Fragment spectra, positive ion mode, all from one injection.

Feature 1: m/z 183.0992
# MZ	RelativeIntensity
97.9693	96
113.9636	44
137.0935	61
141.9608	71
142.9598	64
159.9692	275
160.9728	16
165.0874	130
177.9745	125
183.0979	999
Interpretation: Likely inorganic or metal-containing ion. This scan alone may not settle the call. RT 95 s.

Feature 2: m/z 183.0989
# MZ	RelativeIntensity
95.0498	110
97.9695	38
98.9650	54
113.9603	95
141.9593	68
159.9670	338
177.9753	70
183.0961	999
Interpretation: Likely inorganic or metal-containing ion. RT 94 s.

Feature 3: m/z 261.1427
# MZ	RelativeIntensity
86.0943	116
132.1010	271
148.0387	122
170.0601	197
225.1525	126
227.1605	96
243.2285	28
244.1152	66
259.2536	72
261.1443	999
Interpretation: Tentatively gamma-Glutamylleucine, CC(C)CC(NC(=O)CCC(N)C(=O)O)C(=O)O or a related isomer (C11H20N2O5, [M+H]+). RT 93 s.

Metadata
Source: Homo sapiens
Mass spectrometer: maXis
Preparation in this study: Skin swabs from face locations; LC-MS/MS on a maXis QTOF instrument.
Time: day 1, 0 hours after first use
Treatment: Colgate facial cleanser
Material: facial skin swab
Project: Colgate facial cleanser longitudinal study Skin samples
Accession: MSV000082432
